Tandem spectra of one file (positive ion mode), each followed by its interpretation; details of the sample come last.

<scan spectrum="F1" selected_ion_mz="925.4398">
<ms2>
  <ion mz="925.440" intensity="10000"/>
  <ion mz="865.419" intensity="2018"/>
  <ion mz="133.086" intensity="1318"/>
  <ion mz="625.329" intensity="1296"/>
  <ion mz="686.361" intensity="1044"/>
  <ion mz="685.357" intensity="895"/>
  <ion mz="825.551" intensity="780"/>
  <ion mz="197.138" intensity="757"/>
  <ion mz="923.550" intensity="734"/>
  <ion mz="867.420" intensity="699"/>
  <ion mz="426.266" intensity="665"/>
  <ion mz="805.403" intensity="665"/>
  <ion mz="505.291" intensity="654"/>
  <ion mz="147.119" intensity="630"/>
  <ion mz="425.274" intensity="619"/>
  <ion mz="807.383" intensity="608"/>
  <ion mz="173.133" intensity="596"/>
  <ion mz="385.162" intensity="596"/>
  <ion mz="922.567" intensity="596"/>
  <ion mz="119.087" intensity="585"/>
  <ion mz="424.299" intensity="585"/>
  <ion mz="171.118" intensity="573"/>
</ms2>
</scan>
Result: Losses from the precursor: C2H4O2 to 865.419. Best ion formula, uncertain: C44H70NaO19+. This scan alone may not settle the call. Estimated probability 0.80. Elutes at 363 s.

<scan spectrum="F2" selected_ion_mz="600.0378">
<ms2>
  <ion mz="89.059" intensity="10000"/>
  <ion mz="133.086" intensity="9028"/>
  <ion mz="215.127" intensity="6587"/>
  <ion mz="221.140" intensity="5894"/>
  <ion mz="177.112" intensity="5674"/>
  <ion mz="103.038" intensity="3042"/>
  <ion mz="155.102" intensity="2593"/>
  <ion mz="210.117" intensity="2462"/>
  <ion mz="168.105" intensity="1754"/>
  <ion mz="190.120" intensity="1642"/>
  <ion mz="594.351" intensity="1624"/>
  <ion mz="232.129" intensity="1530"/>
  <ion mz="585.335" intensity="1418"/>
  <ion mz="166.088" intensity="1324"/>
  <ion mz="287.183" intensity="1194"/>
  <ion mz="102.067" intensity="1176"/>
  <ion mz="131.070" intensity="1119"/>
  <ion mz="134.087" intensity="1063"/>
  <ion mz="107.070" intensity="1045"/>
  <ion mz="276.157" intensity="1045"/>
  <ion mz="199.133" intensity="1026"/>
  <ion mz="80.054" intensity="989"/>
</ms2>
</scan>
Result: Low-mass fragments fit 107.070 C4H11O3+, 89.059 C4H9O2+. Possible markers: 89.059 (polyethylene glycol unit). No confident formula. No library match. Elutes at 242 s.

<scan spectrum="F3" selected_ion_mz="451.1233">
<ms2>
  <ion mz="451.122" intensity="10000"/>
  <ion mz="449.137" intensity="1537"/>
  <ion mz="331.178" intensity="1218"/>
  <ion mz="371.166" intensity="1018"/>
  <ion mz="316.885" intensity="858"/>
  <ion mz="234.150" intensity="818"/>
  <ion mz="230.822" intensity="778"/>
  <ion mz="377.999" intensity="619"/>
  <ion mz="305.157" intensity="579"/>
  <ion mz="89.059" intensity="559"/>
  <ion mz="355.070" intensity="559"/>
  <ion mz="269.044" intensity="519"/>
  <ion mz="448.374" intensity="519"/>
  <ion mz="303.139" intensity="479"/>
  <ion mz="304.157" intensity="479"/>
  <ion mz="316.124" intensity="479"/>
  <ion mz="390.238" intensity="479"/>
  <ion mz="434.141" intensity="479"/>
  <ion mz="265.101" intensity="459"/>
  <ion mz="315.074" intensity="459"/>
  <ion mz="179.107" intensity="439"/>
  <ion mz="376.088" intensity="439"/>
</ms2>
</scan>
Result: Losses from the precursor: SO3 to 371.166. Low-mass fragments fit 89.059 C4H9O2+. Possible markers: 89.059 (polyethylene glycol unit). No confident formula. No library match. Elutes at 139 s.

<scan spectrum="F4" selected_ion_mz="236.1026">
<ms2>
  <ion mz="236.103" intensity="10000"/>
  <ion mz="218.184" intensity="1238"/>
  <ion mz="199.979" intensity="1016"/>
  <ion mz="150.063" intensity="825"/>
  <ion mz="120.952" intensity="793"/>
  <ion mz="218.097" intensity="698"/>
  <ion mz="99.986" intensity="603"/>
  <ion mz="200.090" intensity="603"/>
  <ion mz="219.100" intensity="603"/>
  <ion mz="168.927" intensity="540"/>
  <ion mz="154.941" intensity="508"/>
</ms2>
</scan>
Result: Composition C11H14N3O3+; not identified further. This scan alone may not settle the call. Elutes at 133 s.

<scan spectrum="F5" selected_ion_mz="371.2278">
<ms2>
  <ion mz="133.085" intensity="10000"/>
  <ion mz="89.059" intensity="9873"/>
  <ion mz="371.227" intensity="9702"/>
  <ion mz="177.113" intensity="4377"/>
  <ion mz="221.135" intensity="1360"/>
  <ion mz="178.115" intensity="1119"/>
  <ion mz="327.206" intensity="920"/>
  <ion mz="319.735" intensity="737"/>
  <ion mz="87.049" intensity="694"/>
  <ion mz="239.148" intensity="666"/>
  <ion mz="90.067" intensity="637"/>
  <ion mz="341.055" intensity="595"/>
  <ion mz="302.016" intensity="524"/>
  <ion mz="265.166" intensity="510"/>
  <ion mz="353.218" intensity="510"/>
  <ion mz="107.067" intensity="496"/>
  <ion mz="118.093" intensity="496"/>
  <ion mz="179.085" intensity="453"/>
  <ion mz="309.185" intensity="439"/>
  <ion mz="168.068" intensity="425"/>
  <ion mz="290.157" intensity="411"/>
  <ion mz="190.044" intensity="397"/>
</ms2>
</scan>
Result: Composition C16H35O9+; not identified further. This scan alone may not settle the call. Estimated probability 0.97. Elutes at 161 s.

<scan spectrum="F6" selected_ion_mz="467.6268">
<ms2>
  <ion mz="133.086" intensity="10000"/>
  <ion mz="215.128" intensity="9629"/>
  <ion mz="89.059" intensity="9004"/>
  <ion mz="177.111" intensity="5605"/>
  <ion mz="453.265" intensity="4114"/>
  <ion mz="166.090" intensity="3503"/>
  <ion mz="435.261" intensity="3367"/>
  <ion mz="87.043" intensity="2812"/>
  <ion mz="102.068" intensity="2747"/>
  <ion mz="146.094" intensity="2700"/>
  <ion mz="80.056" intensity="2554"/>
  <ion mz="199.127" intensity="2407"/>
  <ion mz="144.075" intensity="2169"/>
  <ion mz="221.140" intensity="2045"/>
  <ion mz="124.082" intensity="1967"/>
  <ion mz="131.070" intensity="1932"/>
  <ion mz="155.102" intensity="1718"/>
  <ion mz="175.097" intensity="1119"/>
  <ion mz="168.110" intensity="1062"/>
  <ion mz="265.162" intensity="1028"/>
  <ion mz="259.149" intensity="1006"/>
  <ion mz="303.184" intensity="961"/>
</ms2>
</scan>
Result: Low-mass fragments fit 89.059 C4H9O2+, 87.043 C4H7O2+. Possible markers: 89.059 (polyethylene glycol unit). No confident formula. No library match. Elutes at 231 s.

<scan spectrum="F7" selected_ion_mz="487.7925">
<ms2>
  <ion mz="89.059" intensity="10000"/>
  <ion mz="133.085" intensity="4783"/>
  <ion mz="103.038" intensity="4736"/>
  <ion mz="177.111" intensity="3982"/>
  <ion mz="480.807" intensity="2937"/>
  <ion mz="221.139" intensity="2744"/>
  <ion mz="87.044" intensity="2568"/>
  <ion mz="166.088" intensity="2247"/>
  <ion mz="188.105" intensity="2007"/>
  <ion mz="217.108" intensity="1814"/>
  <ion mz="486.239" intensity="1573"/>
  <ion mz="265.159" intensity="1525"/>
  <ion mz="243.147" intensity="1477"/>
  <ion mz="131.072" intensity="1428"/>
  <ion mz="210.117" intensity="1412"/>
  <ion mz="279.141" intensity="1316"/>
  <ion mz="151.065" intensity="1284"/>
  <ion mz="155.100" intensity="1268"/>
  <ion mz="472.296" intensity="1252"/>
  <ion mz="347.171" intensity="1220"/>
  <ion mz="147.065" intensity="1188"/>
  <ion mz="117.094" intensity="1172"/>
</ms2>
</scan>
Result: Low-mass fragments fit 103.038 C4H7O3+, 89.059 C4H9O2+, 87.044 C4H7O2+. Possible markers: 89.059 (polyethylene glycol unit). No confident formula. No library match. Elutes at 212 s.

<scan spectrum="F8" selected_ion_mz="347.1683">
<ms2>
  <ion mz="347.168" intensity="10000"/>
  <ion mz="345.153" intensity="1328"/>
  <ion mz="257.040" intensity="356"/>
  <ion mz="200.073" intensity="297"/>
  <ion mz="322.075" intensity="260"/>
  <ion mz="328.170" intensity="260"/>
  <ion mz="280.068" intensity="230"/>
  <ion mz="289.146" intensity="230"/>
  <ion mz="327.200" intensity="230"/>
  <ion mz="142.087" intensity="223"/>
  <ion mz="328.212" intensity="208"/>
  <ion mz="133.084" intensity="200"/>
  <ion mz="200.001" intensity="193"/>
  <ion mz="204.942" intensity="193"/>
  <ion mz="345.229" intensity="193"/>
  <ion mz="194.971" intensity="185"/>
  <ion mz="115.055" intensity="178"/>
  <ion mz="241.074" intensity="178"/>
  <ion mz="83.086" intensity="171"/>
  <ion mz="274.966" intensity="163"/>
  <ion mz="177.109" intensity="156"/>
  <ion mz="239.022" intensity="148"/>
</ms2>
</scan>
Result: Best ion formula, uncertain: C14H28NaO8+. This ion alone may not settle the call. Elutes at 168 s.

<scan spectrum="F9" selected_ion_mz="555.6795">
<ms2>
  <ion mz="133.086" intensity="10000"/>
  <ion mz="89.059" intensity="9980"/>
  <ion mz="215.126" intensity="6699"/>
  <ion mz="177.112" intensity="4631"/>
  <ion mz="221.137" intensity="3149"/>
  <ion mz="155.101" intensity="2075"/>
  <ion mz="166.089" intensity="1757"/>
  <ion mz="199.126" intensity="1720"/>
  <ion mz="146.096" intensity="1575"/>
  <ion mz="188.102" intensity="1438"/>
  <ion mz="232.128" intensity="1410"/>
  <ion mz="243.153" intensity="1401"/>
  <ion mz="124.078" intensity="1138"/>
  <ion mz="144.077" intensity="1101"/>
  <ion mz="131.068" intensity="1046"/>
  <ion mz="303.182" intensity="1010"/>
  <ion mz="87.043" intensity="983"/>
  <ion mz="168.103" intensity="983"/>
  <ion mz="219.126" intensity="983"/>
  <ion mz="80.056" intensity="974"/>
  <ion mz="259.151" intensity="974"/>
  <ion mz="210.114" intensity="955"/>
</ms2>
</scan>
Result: Low-mass fragments fit 146.096 C10H12N+, 89.059 C4H9O2+, 87.043 C4H7O2+. Possible markers: 89.059 (polyethylene glycol unit). No confident formula. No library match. Elutes at 238 s.

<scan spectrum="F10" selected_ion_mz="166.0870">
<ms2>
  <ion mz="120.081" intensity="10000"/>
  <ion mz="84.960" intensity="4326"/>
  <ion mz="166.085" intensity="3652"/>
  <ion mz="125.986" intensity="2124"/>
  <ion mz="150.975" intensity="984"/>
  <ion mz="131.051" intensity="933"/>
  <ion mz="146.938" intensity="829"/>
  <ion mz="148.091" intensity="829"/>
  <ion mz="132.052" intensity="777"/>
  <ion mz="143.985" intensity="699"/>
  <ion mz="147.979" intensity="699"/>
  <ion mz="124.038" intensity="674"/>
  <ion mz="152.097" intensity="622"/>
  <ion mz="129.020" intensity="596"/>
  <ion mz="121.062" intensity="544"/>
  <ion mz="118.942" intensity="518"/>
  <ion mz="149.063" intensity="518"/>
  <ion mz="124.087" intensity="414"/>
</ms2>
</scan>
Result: Losses from the precursor: CH2O2 to 120.081. [M+H]+ of C9H11NO2; best candidate, uncertain: Phenylalanine, NC(Cc1ccccc1)C(=O)O. This scan alone may not settle the call. Estimated probability 0.69. Elutes at 55 s.
Chance of each structure for C9H11NO2 [M+H]+: 0.69 Phenylalanine, NC(Cc1ccccc1)C(=O)O; 0.31 none of these

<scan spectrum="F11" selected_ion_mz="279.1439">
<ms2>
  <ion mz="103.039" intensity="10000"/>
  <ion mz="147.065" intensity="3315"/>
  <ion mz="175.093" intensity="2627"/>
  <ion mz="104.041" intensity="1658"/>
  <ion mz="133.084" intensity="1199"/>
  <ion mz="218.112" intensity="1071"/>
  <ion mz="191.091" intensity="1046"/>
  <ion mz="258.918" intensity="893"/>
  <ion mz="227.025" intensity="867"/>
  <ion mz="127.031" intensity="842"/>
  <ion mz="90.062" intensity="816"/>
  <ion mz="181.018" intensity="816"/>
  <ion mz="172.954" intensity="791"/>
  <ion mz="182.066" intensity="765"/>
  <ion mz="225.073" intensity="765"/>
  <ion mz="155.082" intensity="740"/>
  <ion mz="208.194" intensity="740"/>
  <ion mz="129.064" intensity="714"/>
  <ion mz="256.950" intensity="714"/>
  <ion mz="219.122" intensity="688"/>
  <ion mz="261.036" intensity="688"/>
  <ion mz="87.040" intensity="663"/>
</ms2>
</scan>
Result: Ion C12H23O7+, likely [M+H]+ of C12H22O7; structure open. Estimated probability 0.71. Elutes at 140 s.

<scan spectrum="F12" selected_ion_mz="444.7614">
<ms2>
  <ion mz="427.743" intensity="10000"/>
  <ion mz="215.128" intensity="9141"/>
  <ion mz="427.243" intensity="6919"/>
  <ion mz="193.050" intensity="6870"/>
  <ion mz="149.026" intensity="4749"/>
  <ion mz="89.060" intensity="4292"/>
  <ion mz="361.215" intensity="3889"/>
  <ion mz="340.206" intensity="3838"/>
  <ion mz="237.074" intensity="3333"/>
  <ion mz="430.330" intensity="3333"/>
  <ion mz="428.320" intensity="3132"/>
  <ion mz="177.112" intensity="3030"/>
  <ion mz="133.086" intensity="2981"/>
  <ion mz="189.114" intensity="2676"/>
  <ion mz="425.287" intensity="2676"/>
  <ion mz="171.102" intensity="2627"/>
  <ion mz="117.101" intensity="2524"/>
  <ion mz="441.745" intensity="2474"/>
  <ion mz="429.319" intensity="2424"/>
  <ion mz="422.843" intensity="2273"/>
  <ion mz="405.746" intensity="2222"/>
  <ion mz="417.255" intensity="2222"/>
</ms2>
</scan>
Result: Low-mass fragments fit 171.102 C9H15O3+, 117.101 C5H13N2O+, 89.060 C4H9O2+. Possible markers: 89.060 (polyethylene glycol unit). No confident formula. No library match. Elutes at 251 s.

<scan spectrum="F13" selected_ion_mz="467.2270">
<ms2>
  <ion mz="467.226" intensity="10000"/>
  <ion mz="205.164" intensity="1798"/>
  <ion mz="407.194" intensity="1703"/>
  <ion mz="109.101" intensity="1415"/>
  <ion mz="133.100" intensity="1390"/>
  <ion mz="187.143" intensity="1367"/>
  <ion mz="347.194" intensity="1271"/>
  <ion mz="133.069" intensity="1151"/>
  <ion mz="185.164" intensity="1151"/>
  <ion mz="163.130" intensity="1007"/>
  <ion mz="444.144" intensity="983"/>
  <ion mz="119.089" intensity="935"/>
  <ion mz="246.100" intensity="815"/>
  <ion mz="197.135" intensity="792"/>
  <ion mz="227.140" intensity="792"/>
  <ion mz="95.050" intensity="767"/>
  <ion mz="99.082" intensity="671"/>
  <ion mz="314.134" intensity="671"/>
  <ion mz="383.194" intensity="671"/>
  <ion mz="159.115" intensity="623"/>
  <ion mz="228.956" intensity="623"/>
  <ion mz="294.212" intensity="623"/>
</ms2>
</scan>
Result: Low-mass fragments fit 109.101 C8H13+, 95.050 C6H7O+. No confident formula. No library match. Elutes at 320 s.

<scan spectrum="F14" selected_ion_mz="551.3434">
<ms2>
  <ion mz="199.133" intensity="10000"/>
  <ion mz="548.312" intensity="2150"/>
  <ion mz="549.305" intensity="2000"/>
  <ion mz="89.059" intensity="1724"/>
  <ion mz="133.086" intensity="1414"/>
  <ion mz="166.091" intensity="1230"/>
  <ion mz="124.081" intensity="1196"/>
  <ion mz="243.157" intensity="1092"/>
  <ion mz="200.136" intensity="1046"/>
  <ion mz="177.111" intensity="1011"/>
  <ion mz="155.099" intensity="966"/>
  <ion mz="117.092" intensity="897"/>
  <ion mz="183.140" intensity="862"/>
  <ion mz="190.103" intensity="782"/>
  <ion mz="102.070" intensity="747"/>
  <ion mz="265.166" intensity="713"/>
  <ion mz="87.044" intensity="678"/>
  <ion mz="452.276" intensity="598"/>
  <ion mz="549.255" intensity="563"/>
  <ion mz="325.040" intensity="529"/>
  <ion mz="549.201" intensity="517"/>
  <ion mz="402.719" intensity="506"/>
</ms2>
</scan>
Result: Low-mass fragments fit 89.059 C4H9O2+, 87.044 C4H7O2+. Possible markers: 89.059 (polyethylene glycol unit). No confident formula. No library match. Elutes at 252 s.

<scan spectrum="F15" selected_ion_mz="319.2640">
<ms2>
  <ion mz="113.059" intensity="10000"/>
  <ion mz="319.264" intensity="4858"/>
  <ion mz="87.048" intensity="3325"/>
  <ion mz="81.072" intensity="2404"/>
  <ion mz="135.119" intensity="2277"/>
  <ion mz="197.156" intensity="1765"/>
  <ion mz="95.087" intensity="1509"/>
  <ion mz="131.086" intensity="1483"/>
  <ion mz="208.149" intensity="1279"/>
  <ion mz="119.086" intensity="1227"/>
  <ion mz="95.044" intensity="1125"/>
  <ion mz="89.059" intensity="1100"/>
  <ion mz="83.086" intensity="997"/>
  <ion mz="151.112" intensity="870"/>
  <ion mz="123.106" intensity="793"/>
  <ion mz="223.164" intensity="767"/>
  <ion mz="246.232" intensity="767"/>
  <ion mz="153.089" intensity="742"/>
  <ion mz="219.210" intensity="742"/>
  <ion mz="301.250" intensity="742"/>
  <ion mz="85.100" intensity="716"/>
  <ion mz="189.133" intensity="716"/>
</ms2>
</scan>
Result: Best ion formula, uncertain: C21H35O2+. Estimated probability 0.86. Elutes at 395 s.
Chance of each structure: 0.31 3alpha-hydroxy-5alpha-pregnan-20-one, CC(=O)C1CCC2C3CCC4CC(O)CCC4(C)C3CCC12C as [M+H]+; 0.08 Pregnanetriol, CC(O)C1(O)CCC2C3CCC4CC(O)CCC4(C)C3CCC21C as [M+H-H2O]+; 0.07 CC(=O)OC1CCC2C3CCC4CCCCC4(C)C3CCC12C as [M+H]+; 0.54 none of these

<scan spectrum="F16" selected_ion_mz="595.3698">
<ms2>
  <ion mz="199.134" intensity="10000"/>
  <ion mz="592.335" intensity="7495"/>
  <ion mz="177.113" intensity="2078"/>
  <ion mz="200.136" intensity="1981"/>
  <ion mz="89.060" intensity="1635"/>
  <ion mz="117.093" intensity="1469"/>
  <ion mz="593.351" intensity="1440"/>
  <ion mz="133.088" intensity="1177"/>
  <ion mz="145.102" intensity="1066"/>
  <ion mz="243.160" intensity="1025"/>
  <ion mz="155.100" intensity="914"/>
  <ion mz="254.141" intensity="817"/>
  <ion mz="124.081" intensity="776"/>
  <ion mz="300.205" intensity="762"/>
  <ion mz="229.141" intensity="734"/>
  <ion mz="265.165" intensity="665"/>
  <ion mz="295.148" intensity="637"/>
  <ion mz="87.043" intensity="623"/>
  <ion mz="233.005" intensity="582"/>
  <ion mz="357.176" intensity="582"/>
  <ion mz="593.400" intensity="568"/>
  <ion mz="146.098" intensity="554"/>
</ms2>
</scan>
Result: Low-mass fragments fit 145.102 C11H13+, 89.060 C4H9O2+. Possible markers: 89.060 (polyethylene glycol unit). No confident formula. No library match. Elutes at 254 s.

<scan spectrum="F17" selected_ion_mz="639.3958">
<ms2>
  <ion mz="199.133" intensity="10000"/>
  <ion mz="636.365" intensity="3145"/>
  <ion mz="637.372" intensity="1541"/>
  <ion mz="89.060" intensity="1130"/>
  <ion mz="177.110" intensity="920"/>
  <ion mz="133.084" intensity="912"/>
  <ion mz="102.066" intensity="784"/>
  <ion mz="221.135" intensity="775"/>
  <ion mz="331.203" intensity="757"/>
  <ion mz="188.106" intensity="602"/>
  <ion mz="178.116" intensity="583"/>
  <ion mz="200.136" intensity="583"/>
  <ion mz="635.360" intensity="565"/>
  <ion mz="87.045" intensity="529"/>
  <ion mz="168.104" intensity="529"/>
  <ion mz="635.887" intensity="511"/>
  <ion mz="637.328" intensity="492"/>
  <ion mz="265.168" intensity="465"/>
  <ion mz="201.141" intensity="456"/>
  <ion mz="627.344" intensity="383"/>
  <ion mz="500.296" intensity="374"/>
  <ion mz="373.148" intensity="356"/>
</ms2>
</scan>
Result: Low-mass fragments fit 102.066 C3H8N3O+, 89.060 C4H9O2+, 87.045 C4H7O2+. No confident formula. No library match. Elutes at 257 s.

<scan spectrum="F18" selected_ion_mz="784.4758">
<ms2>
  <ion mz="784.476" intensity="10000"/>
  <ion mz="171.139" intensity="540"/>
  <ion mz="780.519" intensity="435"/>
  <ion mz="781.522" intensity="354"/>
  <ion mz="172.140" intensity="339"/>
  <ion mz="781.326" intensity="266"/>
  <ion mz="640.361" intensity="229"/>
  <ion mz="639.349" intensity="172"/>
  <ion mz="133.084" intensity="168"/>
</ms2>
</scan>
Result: Best ion formula, uncertain: C36H72NaO16+. What was isolated is the M+1 isotope of that ion. Elutes at 307 s.

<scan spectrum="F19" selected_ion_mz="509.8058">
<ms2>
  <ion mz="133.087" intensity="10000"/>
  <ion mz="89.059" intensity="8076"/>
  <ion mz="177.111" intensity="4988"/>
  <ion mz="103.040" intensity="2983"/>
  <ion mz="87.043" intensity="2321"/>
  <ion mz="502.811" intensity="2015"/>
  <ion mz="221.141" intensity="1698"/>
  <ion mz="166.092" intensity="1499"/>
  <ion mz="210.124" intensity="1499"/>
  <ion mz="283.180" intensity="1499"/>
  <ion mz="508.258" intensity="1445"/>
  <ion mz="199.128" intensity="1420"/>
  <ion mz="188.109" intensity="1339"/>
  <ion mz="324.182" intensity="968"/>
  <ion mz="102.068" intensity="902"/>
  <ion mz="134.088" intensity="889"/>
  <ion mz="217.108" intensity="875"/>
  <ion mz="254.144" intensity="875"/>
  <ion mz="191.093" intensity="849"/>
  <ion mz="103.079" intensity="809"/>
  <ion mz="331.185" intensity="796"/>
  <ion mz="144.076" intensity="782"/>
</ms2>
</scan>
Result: Low-mass fragments fit 144.076 C5H10N3O2+, 89.059 C4H9O2+, 87.043 C4H7O2+. Possible markers: 89.059 (polyethylene glycol unit). No confident formula. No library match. Elutes at 214 s.

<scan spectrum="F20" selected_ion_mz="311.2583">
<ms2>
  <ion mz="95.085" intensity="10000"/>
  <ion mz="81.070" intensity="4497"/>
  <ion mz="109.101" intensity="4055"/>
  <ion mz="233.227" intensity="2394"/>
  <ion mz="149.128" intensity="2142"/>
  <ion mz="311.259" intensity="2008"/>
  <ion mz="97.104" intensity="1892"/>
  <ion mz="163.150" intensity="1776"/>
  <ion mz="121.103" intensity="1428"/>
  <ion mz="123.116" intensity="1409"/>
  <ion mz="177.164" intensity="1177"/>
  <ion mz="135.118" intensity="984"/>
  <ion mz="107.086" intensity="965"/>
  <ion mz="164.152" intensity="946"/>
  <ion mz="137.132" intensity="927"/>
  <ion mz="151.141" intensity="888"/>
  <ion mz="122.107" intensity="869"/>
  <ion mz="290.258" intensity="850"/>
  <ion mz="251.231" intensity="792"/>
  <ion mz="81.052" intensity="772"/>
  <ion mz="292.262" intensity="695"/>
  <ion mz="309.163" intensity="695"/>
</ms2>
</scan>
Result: Composition C19H35O3+; not identified further. This scan alone may not settle the call. Estimated probability 0.97. Elutes at 390 s.

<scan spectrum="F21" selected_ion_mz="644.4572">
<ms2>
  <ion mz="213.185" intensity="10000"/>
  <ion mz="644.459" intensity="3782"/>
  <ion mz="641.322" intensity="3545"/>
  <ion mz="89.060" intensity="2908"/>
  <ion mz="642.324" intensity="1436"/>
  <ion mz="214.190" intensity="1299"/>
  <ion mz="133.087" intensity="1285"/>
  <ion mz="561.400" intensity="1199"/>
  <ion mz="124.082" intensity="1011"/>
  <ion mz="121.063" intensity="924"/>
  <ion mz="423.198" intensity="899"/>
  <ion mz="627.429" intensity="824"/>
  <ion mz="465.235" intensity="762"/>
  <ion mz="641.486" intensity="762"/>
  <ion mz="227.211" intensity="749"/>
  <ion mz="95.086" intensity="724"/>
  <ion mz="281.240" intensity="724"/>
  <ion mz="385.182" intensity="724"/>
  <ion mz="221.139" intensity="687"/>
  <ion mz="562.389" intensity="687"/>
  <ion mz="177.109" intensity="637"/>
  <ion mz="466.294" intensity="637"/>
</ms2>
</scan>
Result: Best ion formula, uncertain: C31H66NO12+. This spectrum alone may not be enough to confirm it. Estimated probability 0.57. Elutes at 358 s.

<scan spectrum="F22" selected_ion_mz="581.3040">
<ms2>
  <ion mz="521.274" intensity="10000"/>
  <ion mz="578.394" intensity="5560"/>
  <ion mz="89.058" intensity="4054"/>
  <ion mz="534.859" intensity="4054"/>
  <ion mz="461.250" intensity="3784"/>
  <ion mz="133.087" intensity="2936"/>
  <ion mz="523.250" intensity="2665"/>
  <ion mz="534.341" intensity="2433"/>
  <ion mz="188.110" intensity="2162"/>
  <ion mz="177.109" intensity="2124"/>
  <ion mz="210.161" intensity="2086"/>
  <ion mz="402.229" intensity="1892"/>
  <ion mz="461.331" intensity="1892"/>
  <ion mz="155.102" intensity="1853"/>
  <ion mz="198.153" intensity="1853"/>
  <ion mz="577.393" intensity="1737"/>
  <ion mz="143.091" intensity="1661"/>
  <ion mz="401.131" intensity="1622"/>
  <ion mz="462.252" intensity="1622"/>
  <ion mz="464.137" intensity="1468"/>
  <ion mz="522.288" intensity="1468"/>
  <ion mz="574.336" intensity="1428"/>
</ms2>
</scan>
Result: No confident formula. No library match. Elutes at 350 s.

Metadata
Species: Homo sapiens
Mass spectrometer: maXis impact HD
Method: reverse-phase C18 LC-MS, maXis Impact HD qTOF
Extract: 90% ethanol-water
Material: stool (fecal swab)
Title: American Gut Phase 1 - Metabolomics
Accession: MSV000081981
